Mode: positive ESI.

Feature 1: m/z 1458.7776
481.294(100.0) C30H41O5+
625.336(71.5)
463.283(53.5) C30H39O4+
643.347(37.6)
95.049(35.2) C6H7O+
607.327(34.2)
135.080(26.9) C9H11O+
161.096(25.8) C11H13O+
111.080(20.8) C7H11O+
97.065(20.0) C6H9O+
325.215(19.0) C22H29O2+
175.111(17.8) C12H15O+
445.274(17.6) C30H37O3+
149.096(16.3) C10H13O+
189.127(15.6) C13H17O+
241.159(14.9) C17H21O+
499.303(14.7) C30H43O6+
203.143(13.2) C14H19O+
Tentatively Cucurbitacin B 2-O-beta-D-glucoside, CC(=O)OC(C)(C)C=CC(=O)C(C)(O)C1C(O)CC2(C)C3CC=C4C(CC(OC5OC(CO)C(O)C(O)C5O)C(=O)C4(C)C)C3(C)C(=O)CC12C or a related isomer (C38H56O13, [2M+NH4]+). This ion alone may not settle the call. Retention 3.5 min.

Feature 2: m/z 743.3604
683.339(100.0) C36H52NaO11+
743.360(45.8) precursor
351.142(14.9)
139.174(3.5)
202.150(2.8)
328.307(2.7)
358.389(2.7)
83.911(2.3)
[M+Na]+ of C38H56O13; probably Cucurbitacin B 2-O-beta-D-glucoside, CC(=O)OC(C)(C)C=CC(=O)C(C)(O)C1C(O)CC2(C)C3CC=C4C(CC(OC5OC(CO)C(O)C(O)C5O)C(=O)C4(C)C)C3(C)C(=O)CC12C or a near isomer. Retention 3.5 min.
Possible structures for C38H56O13 [M+Na]+ (probability): Cucurbitacin B 2-O-beta-D-glucoside, CC(=O)OC(C)(C)C=CC(=O)C(C)(O)C1C(O)CC2(C)C3CC=C4C(CC(OC5OC(CO)C(O)C(O)C5O)C(=O)C4(C)C)C3(C)C(=O)CC12C: 25%; CC(=O)OC(C)(C)C=CC(=O)C(C)(O)C1C(OC2OC(CO)C(O)C(O)C2O)CC2(C)C3CC=C4C(CC(O)C(=O)C4(C)C)C3(C)C(=O)CC12C: 5%; CC(=O)OC1CC2(C)C3CC=C4C(CC(OC5OC(CO)C(O)C(O)C5O)C(=O)C4(C)C)C3(C)C(=O)CC2(C)C1C(C)(O)C(=O)C=CC(C)(C)O (in silico): 5%; none of these: 65%

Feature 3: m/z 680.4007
147.117(100.0) C11H15+
189.127(80.6) C13H17O+
483.309(66.6) C30H43O5+
465.300(61.0)
145.101(45.9) C11H13+
171.117(42.3) C13H15+
135.080(40.8) C9H11O+
405.278(37.1)
447.288(34.2)
149.095(29.3) C10H13O+
159.117(28.5) C12H15+
423.290(27.4) C28H39O3+
105.069(26.0) C8H9+
187.111(24.7) C13H15O+
501.321(21.5) C30H45O6+
107.085(21.3) C8H11+
263.178(20.8) C20H23+
305.189(20.6) C22H25O+
Likely formula C36H54O11 ([M+NH4]+, ion C36H58NO11+). Retention 3.5 min.

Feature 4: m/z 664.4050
109.101(100.0) C8H13+
151.112(77.1) C10H15O+
467.314(46.3) C30H43O4+
189.127(41.9) C13H17O+
147.117(38.0) C11H15+
123.117(24.9) C9H15+
109.065(24.0) C7H9O+
449.305(20.9)
107.085(15.3) C8H11+
81.070(13.3) C6H9+
161.132(13.2) C12H17+
95.049(12.7) C6H7O+
105.070(8.4) C8H9+
175.112(8.1) C12H15O+
159.117(7.8) C12H15+
119.085(7.6) C9H11+
145.101(7.4) C11H13+
171.115(6.4)
Likely formula C36H54O10 ([M+NH4]+, ion C36H58NO10+). Retention 3.6 min.

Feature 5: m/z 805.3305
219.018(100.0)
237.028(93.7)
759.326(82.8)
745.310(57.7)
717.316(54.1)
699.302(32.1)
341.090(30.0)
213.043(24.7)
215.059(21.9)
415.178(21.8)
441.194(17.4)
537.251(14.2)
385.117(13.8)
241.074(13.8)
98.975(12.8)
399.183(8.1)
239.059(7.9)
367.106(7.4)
Losses from the precursor: CH2O2 to 759.326, C2H4O2 to 745.310. Formula: undetermined. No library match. Retention 3.7 min.

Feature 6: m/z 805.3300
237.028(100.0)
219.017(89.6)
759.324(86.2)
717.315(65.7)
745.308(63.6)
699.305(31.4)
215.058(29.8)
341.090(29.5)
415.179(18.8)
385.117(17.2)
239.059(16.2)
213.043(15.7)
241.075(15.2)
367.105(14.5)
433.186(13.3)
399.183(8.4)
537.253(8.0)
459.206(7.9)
Losses from the precursor: CH2O2 to 759.324, C2H4O2 to 745.308. Formula: undetermined. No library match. Retention 3.7 min.

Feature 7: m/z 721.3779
482.297(100.0)
464.288(44.8)
97.065(42.2) C6H9O+
481.297(37.9) C23H45O10+
95.049(35.4) C6H7O+
161.095(18.6) C11H13O+
147.117(12.4) C11H15+
111.080(11.1) C7H11O+
163.112(10.6) C11H15O+
446.276(10.4)
422.278(10.2)
189.127(9.1) C13H17O+
175.112(8.5) C12H15O+
162.100(8.3)
500.306(8.0)
161.133(7.7) C12H17+
463.284(7.7) C30H39O4+
95.086(7.6) C7H11+
Composition C38H57O13+; not identified further. Retention 3.7 min.

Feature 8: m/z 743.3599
683.339(100.0) C36H52NaO11+
743.360(47.4) precursor
351.141(28.5) C16H24NaO7+
Likely formula C38H56O13 ([M+Na]+, ion C38H56NaO13+). Retention 3.8 min.
Possible structures for C38H56O13 [M+Na]+ (probability): Cucurbitacin B 2-O-beta-D-glucoside, CC(=O)OC(C)(C)C=CC(=O)C(C)(O)C1C(O)CC2(C)C3CC=C4C(CC(OC5OC(CO)C(O)C(O)C5O)C(=O)C4(C)C)C3(C)C(=O)CC12C: 30%; CC(=O)OC(C)(C)CCC(=O)C(C)(O)C1C(OC2OC(CO)C(O)C(O)C2O)CC2(C)C3CC=C4C(C=C(O)C(=O)C4(C)C)C3(C)C(=O)CC12C: 7%; CC(=O)OC(C)(C)C=CC(=O)C(C)(O)C1C(OC2OC(CO)C(O)C(O)C2O)CC2(C)C3CC=C4C(CC(O)C(=O)C4(C)C)C3(C)C(=O)CC12C: 3%; none of these: 60%

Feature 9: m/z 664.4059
467.315(100.0) C30H43O4+
109.101(49.8) C8H13+
325.216(41.4) C22H29O2+
189.127(38.2) C13H17O+
449.304(35.6)
425.304(25.5) C28H41O3+
407.293(24.8) C28H39O2+
385.237(21.5) C24H33O4+
147.116(19.9) C11H15+
367.227(18.3) C24H31O3+
149.096(17.3) C10H13O+
307.205(17.2) C22H27O+
107.085(16.1) C8H11+
343.226(15.9) C22H31O3+
175.112(15.0) C12H15O+
423.287(14.4) C28H39O3+
259.169(14.3) C17H23O2+
161.132(12.3) C12H17+
Likely formula C36H54O10 ([M+NH4]+, ion C36H58NO10+). Likely class: Steroids and steroid derivatives. Retention 4.1 min.
Possible structures for C36H54O10 [M+NH4]+ (probability): CC(C)=CC1CC(C)(O)C2C(CC3(C)C4CC=C5C(CC(OC6OC(CO)C(O)C(O)C6O)C(=O)C5(C)C)C4(C)C(=O)CC23C)O1 (in silico): 12%; none of these: 88%

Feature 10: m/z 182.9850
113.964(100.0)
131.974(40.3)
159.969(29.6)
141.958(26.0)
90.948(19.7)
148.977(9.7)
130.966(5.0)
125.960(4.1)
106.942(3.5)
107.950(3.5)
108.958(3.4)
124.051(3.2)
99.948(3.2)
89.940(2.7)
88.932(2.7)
Likely inorganic or metal-containing ion. Retention 4.7 min.

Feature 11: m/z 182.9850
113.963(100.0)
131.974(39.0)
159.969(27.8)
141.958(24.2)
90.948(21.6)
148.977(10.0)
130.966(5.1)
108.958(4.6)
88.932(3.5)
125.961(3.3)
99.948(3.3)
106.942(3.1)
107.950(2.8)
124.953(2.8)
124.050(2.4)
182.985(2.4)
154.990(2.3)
Likely inorganic or metal-containing ion. Retention 4.7 min.

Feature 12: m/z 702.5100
573.487(100.0) C37H65O4+
95.085(19.2) C7H11+
93.070(17.4) C7H9+
81.070(17.3) C6H9+
121.101(11.6) C9H13+
109.101(10.7) C8H13+
169.026(8.6) C4H10O5P+
83.086(4.8) C6H11+
85.101(4.5) C6H13+
79.054(4.5) C6H7+
107.085(4.2) C8H11+
123.117(3.7)
135.117(3.5)
91.054(3.4)
105.070(3.3)
317.246(3.2)
133.100(3.0)
119.085(3.0)
Tentatively CCC=CCC=CCC=CCCCCCCCC(=O)OC(COC(=O)CCCCCCCCCCCCCCC)COP(=O)(O)OC or a related isomer (C38H69O8P, [M+NH4]+). Retention 4.8 min.
Possible structures for C38H69O8P [M+NH4]+ (probability): CCC=CCC=CCC=CCCCCCCCC(=O)OC(COC(=O)CCCCCCCCCCCCCCC)COP(=O)(O)OC: 61%; CCC=CCC=CCC=CCCCCCCCC(=O)OCC(COP(=O)(O)OC)OC(=O)CCCCCCCCCCCCCCC (in silico): 4%; none of these: 35%

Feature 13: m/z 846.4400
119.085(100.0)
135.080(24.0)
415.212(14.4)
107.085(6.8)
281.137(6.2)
Small ions: 119.085 C9H11+, 107.085 C8H11+. Formula: undetermined. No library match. Retention 4.8 min.

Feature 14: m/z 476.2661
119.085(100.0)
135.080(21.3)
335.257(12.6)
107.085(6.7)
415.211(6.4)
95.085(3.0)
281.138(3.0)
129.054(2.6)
Small ions: 119.085 C9H11+, 107.085 C8H11+. Ranked ion formulas (unconfirmed): C26H38NO7+ (100% of fragment height). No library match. Retention 4.8 min.

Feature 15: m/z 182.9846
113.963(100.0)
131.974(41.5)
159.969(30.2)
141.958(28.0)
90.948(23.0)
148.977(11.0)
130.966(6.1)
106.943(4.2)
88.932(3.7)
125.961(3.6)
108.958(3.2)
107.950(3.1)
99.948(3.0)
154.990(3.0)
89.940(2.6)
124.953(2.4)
Likely inorganic or metal-containing ion. Retention 4.8 min.

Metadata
Source: Cucumis melo
Instrument: Q Exactive
Material: root, middle section
Treatment: Bacillus velezensis FZB42
Genotype: FZB42 bmyA fen double mutant
Time: 5 days
Title: bacterized roots
